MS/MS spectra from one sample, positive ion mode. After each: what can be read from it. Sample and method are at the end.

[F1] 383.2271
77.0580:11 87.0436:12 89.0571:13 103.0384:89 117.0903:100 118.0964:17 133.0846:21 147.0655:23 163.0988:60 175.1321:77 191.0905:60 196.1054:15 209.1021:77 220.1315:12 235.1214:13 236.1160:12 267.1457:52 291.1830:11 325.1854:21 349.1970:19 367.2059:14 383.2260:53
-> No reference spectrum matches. No formula scored well. Fragments with one fitting formula: 103.0384 C4H7O3+, 87.0436 C4H7O2+. RT 3.2 min.

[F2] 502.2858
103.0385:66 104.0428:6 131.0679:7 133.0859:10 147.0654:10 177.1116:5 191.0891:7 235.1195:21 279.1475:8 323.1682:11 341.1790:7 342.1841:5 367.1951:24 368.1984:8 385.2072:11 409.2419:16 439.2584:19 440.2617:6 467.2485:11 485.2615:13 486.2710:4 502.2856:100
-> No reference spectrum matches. No formula scored well. Losses from the precursor: NH3 to 485.2615, H2O + NH3 to 467.2485. Fragments with one fitting formula: 103.0385 C4H7O3+. RT 3.3 min.

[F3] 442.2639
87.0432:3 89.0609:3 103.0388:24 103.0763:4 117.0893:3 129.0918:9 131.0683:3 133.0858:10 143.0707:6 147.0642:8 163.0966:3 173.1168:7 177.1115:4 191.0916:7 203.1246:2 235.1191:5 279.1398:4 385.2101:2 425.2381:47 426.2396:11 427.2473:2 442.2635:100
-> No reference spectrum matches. Tentative formulas, best first: C19H40NO10+ (74% of fragment height). Top candidate: [M+NH4]+ of C19H36O10. If C19H40NO10+: main product ions: 425.2381 C19H37O10+, 235.1191 C10H19O6+, 191.0916 C8H15O5+, 177.1115 C8H17O4+, 173.1168 C9H17O3+, 163.0966 C7H15O4+, 147.0642 C6H11O4+, 143.0707 C7H11O3+, 133.0858 C6H13O3+, 129.0918 C7H13O2+, 103.0763 C5H11O2+, 103.0388 C4H7O3+, 87.0432 C4H7O2+. Losses from the precursor: NH3 to 425.2381. RT 3.4 min.

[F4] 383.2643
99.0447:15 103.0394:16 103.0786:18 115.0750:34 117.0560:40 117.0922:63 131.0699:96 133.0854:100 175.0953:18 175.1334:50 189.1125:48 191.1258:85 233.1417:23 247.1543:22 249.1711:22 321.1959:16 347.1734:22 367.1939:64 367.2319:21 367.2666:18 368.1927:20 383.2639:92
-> Best ion formula, uncertain: C18H39O8+. The call may need more than this one scan. RT 3.4 min.

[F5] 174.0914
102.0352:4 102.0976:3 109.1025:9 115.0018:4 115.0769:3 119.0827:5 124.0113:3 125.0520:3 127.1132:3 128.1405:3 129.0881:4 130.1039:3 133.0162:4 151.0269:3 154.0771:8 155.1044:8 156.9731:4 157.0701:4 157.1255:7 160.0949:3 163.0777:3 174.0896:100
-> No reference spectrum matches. No formula scored well. RT 3.4 min.

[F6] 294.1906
87.0432:3 99.0797:28[C6H11O+ loss of C7H17NO5] 101.0953:4[C6H13O+ loss of C7H15NO5] 103.0389:13[C4H7O3+ loss of C9H21NO3] 115.0724:5 117.0925:4 119.0518:2 121.0529:6 143.0691:3 157.1224:89[C9H17O2+ loss of C4H11NO4] 158.1247:15 161.0802:8[C7H13O4+ loss of C6H15NO2] 175.1319:2 179.0921:21[C7H15O5+ loss of C6H13NO] 180.0991:3 219.1203:7 277.1639:100[C13H25O6+ loss of NH3] 277.2739:4 278.1672:19
-> C13H28NO6+; most likely C13H24O6 as [M+NH4]+. No structure assigned. Confidence 0.88. RT 3.6 min.

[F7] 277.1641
97.0683:12 99.0805:73[C6H11O+ loss of C7H14O5] 103.0374:89 109.1023:8[C8H13+ loss of C5H12O6] 115.0769:41 117.0936:16 118.0314:8 121.0483:34[C4H9O4+ loss of C9H16O2] 121.0992:8 125.0980:8 127.0736:15 157.1214:100[C9H17O2+ loss of C4H8O4] 158.1292:21 179.0898:22[C7H15O5+ loss of C6H10O] 215.1127:9 219.1272:10 235.0969:8 243.1128:9 259.0995:8 259.1336:11 259.1598:12 275.2727:8
-> Best ion formula, uncertain: C13H25O6+. Confidence 0.59. RT 3.6 min.
Possible structures for C13H24O6 [M+H]+ (probability): 17% 3-(3-carboxyoxypropoxy)propyl 2,2-dimethylbutanoate, CCC(C)(C)C(=O)OCCCOCCCOC(=O)O; 83% something else

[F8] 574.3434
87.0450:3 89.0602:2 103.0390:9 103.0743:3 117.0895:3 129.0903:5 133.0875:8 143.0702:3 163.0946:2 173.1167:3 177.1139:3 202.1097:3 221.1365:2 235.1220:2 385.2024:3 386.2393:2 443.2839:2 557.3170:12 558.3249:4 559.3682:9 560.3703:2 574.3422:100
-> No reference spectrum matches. No formula scored well. Losses from the precursor: NH3 to 557.3170. Fragments with one fitting formula: 103.0390 C4H7O3+, 89.0602 C4H9O2+, 87.0450 C4H7O2+. Possible markers: 89.0602 (polyethylene glycol unit). RT 3.6 min.

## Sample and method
Acquired on: maXis
Run type: blank
Study: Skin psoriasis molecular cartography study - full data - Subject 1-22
